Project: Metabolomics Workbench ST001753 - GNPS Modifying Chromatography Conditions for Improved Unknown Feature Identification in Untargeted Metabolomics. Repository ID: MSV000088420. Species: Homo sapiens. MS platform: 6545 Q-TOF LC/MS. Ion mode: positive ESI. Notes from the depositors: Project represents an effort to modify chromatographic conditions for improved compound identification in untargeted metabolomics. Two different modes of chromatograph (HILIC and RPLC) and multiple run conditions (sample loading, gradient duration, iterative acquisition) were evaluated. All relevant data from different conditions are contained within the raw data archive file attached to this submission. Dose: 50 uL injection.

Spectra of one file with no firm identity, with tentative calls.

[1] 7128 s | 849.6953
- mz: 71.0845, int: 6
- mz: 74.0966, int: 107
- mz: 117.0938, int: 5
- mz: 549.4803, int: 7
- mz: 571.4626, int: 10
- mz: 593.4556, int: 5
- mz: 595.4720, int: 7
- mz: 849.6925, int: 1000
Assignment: The ion is C53H94NaO6+. This ion alone may not settle the call.

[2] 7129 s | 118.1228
- mz: 44.0501, int: 1000 = C2H6N+ loss of C4H10O
- mz: 45.0341, int: 436 = C2H5O+ loss of C4H11N
- mz: 46.0656, int: 105 = C2H8N+ loss of C4H8O
- mz: 58.0654, int: 225 = C3H8N+ loss of C3H8O
- mz: 59.0736, int: 70
- mz: 67.9352, int: 73
- mz: 71.9298, int: 44
- mz: 72.0813, int: 744 = C4H10N+ loss of C2H6O
- mz: 72.9371, int: 88
- mz: 74.0965, int: 259 = C4H12N+ loss of C2H4O
- mz: 76.9327, int: 67
- mz: 85.9368, int: 43
- mz: 100.1122, int: 466 = C6H14N+ loss of H2O
- mz: 118.1225, int: 188 = C6H16NO+ precursor
Assignment: Likely N,N-Diethylethanolamine, CCN(CC)CCO (C6H15NO, [M+H]+). Likely class: Organonitrogen compounds.
Structure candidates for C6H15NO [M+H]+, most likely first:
N,N-Diethylethanolamine, CCN(CC)CCO 0.76
other 0.24

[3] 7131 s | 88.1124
- mz: 41.0386, int: 343 = C3H5+ loss of C2H9N
- mz: 43.0548, int: 298 = C3H7+ loss of C2H7N
- mz: 44.0501, int: 320 = C2H6N+ loss of C3H8
- mz: 46.0655, int: 1000 = C2H8N+ loss of C3H6
- mz: 55.9339, int: 56
- mz: 58.0657, int: 41 = C3H8N+ loss of C2H6
- mz: 59.9305, int: 51
- mz: 60.0810, int: 44 = C3H10N+ loss of C2H4
- mz: 88.1115, int: 111 = C5H14N+ precursor
Assignment: C5H14N+; most likely C5H13N as [M+H]+. No structure assigned. Likely class: Organonitrogen compounds.
Structure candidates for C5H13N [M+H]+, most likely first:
N-ethylpropan-1-amine, CCCNCC 0.16
N,N-dimethylpropan-1-amine, CCCN(C)C 0.08
N-ethylpropan-2-amine, CCNC(C)C 0.04
methanidyl-methyl-propan-2-ylazanium, [CH2-][NH+](C)C(C)C 0.03
other 0.69

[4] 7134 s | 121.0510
- mz: 43.0294, int: 31
- mz: 52.0187, int: 32 = C3H2N+ loss of C2H3N3
- mz: 67.0295, int: 208 = C3H3N2+ loss of C2H2N2
- mz: 94.0398, int: 495 = C4H4N3+ loss of HCN
- mz: 121.0504, int: 1000 = C5H5N4+ precursor
Assignment: Likely Purine, c1ncc2nc[nH]c2n1 (C5H4N4, [M+H]+).
Structure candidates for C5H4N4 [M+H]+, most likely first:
Purine, c1ncc2nc[nH]c2n1 0.86
other 0.14

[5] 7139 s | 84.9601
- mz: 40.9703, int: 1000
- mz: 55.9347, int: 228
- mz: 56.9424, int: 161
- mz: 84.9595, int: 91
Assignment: Likely inorganic or metal-containing ion.

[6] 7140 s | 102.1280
- mz: 41.0393, int: 62 = C3H5+ loss of C3H11N
- mz: 44.0501, int: 130 = C2H6N+ loss of C4H10
- mz: 46.0658, int: 344 = C2H8N+ loss of C4H8
- mz: 58.0654, int: 1000 = C3H8N+ loss of C3H8
- mz: 72.0809, int: 131 = C4H10N+ loss of C2H6
- mz: 74.0963, int: 341 = C4H12N+ loss of C2H4
- mz: 102.1277, int: 385 = C6H16N+ precursor
Assignment: Likely Triethylamine, CCN(CC)CC (C6H15N, [M+H]+). Likely class: Organonitrogen compounds.
Structure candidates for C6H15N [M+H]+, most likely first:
Triethylamine, CCN(CC)CC 0.80
other 0.20

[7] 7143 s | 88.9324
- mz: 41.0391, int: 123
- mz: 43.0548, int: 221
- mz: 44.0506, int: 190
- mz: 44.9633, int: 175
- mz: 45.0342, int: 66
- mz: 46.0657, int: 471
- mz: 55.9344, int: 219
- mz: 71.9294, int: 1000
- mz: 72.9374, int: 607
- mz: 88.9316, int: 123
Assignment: Reads as iron adduct ion (FeHO2+).

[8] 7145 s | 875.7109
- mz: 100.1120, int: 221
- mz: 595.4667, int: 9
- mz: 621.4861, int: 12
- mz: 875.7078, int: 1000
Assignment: The ion is C55H96NaO6+. This ion alone may not settle the call.

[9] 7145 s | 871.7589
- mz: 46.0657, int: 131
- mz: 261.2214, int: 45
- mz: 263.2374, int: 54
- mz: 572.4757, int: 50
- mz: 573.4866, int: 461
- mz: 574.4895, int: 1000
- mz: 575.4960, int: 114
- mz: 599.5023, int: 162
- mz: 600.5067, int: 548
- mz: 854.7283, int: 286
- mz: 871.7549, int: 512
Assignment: The ion is C55H100NO6+. What was isolated is the M+1 isotope of that ion.

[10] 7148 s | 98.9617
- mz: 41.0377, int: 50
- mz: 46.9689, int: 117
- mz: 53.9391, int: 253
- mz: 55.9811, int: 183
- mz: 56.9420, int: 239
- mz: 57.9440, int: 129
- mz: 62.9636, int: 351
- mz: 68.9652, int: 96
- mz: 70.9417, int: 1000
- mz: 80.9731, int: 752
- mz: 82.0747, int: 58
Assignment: Likely inorganic or metal-containing ion.

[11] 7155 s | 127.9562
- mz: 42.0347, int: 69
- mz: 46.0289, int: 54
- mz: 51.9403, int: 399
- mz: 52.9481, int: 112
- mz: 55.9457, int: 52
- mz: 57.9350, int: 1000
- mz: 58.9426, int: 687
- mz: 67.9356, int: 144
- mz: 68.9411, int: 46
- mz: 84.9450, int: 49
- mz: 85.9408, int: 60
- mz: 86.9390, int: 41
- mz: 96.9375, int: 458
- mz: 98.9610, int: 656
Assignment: Likely inorganic or metal-containing ion.

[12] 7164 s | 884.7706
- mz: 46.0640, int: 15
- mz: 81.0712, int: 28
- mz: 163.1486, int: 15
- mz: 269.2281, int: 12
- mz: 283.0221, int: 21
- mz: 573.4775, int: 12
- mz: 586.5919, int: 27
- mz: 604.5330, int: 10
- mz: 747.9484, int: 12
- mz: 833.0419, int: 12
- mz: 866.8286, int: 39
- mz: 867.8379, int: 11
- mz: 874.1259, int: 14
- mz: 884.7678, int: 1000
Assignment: Best ion formula, uncertain: C56H102NO6+.

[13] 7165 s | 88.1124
- mz: 41.0388, int: 461 = C3H5+ loss of C2H9N
- mz: 43.0547, int: 774 = C3H7+ loss of C2H7N
- mz: 44.0499, int: 138 = C2H6N+ loss of C3H8
- mz: 46.0652, int: 1000 = C2H8N+ loss of C3H6
- mz: 55.9344, int: 76
- mz: 58.0650, int: 50 = C3H8N+ loss of C2H6
- mz: 60.0813, int: 74 = C3H10N+ loss of C2H4
- mz: 77.9424, int: 43
- mz: 88.1125, int: 158 = C5H14N+ precursor
Assignment: C5H14N+; most likely C5H13N as [M+H]+. No structure assigned. Likely class: Organonitrogen compounds.
Structure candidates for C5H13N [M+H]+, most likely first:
N-ethylpropan-1-amine, CCCNCC 0.16
N,N-dimethylpropan-1-amine, CCCN(C)C 0.08
N-ethylpropan-2-amine, CCNC(C)C 0.04
methanidyl-methyl-propan-2-ylazanium, [CH2-][NH+](C)C(C)C 0.03
other 0.69

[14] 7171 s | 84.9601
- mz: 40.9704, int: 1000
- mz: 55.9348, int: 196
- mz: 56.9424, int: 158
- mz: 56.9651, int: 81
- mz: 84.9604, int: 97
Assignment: Likely inorganic or metal-containing ion.

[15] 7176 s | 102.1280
- mz: 41.0387, int: 63 = C3H5+ loss of C3H11N
- mz: 44.0502, int: 63 = C2H6N+ loss of C4H10
- mz: 46.0292, int: 154
- mz: 46.0660, int: 436 = C2H8N+ loss of C4H8
- mz: 57.0696, int: 115 = C4H9+ loss of C2H7N
- mz: 58.0655, int: 1000 = C3H8N+ loss of C3H8
- mz: 72.0811, int: 276 = C4H10N+ loss of C2H6
- mz: 73.9379, int: 79
- mz: 74.0968, int: 514 = C4H12N+ loss of C2H4
- mz: 102.1275, int: 385 = C6H16N+ precursor
Assignment: Likely Triethylamine, CCN(CC)CC (C6H15N, [M+H]+). Likely class: Organonitrogen compounds.
Structure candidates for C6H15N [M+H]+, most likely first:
Triethylamine, CCN(CC)CC 0.80
other 0.20

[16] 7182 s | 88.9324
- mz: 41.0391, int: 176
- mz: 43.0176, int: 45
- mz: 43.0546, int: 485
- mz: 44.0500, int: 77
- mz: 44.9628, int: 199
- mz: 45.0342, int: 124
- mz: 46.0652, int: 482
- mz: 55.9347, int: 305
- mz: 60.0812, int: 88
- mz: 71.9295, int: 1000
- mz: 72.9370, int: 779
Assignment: Reads as iron adduct ion (FeHO2+).

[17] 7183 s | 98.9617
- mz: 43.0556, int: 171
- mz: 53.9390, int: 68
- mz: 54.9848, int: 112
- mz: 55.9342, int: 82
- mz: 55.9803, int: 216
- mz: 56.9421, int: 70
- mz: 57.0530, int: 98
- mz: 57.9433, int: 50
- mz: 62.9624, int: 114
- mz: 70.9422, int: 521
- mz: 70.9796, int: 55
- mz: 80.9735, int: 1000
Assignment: Likely inorganic or metal-containing ion.

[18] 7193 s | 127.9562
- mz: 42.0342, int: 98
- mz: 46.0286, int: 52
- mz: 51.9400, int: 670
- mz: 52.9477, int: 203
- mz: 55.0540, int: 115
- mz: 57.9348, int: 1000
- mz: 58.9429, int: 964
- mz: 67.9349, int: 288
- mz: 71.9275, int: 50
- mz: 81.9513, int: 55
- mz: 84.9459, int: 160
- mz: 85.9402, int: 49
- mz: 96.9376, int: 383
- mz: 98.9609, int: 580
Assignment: Likely inorganic or metal-containing ion.

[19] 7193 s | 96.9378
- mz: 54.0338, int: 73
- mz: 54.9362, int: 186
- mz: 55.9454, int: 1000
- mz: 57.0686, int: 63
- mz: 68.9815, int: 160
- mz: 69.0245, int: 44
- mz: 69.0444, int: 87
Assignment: Likely inorganic or metal-containing ion.

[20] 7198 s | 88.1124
- mz: 41.0388, int: 369 = C3H5+ loss of C2H9N
- mz: 43.0547, int: 341 = C3H7+ loss of C2H7N
- mz: 44.0499, int: 151 = C2H6N+ loss of C3H8
- mz: 46.0655, int: 1000 = C2H8N+ loss of C3H6
- mz: 55.9347, int: 102
- mz: 55.9572, int: 49
- mz: 60.0815, int: 74 = C3H10N+ loss of C2H4
- mz: 88.1111, int: 128 = C5H14N+ precursor
Assignment: C5H14N+; most likely C5H13N as [M+H]+. No structure assigned.
Structure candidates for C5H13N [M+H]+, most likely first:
N-ethylpropan-1-amine, CCCNCC 0.16
N,N-dimethylpropan-1-amine, CCCN(C)C 0.08
N-ethylpropan-2-amine, CCNC(C)C 0.04
methanidyl-methyl-propan-2-ylazanium, [CH2-][NH+](C)C(C)C 0.03
other 0.69

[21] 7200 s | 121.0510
- mz: 52.0185, int: 37 = C3H2N+ loss of C2H3N3
- mz: 67.0293, int: 158 = C3H3N2+ loss of C2H2N2
- mz: 94.0401, int: 479 = C4H4N3+ loss of HCN
- mz: 121.0507, int: 1000 = C5H5N4+ precursor
Assignment: Likely Purine, c1ncc2nc[nH]c2n1 (C5H4N4, [M+H]+).
Structure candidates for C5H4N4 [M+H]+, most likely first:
Purine, c1ncc2nc[nH]c2n1 0.86
other 0.14

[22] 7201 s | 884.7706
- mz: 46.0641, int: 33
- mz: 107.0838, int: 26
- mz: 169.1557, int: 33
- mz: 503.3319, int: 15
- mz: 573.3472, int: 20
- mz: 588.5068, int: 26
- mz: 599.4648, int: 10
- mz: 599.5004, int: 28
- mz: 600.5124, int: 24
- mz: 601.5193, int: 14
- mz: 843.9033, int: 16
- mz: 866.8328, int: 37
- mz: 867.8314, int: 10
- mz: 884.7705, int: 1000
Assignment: Best ion formula, uncertain: C56H102NO6+.

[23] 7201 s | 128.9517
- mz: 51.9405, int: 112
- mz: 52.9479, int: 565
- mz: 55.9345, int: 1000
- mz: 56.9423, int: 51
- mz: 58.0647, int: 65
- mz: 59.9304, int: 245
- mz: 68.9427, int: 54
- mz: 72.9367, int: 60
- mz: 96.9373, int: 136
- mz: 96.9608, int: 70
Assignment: Likely inorganic or metal-containing ion.

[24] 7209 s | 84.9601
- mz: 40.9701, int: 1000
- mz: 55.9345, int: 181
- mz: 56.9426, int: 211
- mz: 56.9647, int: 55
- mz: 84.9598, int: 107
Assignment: Likely inorganic or metal-containing ion.

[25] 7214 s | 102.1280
- mz: 44.0499, int: 100 = C2H6N+ loss of C4H10
- mz: 46.0659, int: 343 = C2H8N+ loss of C4H8
- mz: 57.0710, int: 50
- mz: 57.9347, int: 72
- mz: 58.0655, int: 1000 = C3H8N+ loss of C3H8
- mz: 72.0810, int: 90 = C4H10N+ loss of C2H6
- mz: 73.9372, int: 62
- mz: 74.0964, int: 309 = C4H12N+ loss of C2H4
- mz: 102.1271, int: 478 = C6H16N+ precursor
Assignment: Likely Triethylamine, CCN(CC)CC (C6H15N, [M+H]+). Likely class: Organonitrogen compounds.
Structure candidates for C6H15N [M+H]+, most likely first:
Triethylamine, CCN(CC)CC 0.80
other 0.20

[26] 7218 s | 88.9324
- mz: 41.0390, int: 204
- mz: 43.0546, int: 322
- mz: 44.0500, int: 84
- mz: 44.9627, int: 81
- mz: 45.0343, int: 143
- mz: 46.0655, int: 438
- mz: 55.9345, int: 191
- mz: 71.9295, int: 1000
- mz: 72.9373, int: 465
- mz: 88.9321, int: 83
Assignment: Reads as iron adduct ion (FeHO2+).

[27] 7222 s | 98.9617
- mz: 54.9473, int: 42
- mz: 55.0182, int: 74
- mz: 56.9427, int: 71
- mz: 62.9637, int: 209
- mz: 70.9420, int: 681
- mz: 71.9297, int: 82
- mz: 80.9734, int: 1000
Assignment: Likely inorganic or metal-containing ion.

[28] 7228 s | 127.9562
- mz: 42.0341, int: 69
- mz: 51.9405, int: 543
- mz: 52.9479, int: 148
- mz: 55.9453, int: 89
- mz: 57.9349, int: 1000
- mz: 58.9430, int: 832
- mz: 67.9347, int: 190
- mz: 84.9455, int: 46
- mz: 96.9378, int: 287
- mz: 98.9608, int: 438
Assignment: Likely inorganic or metal-containing ion.

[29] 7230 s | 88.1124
- mz: 41.0391, int: 515 = C3H5+ loss of C2H9N
- mz: 43.0548, int: 549 = C3H7+ loss of C2H7N
- mz: 44.0504, int: 196 = C2H6N+ loss of C3H8
- mz: 46.0655, int: 1000 = C2H8N+ loss of C3H6
- mz: 55.9347, int: 70
- mz: 60.0815, int: 46 = C3H10N+ loss of C2H4
- mz: 88.1117, int: 204 = C5H14N+ precursor
Assignment: C5H14N+; most likely C5H13N as [M+H]+. No structure assigned. Likely class: Organonitrogen compounds.
Structure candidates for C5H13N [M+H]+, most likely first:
N-ethylpropan-1-amine, CCCNCC 0.16
N,N-dimethylpropan-1-amine, CCCN(C)C 0.08
N-ethylpropan-2-amine, CCNC(C)C 0.04
methanidyl-methyl-propan-2-ylazanium, [CH2-][NH+](C)C(C)C 0.03
other 0.69
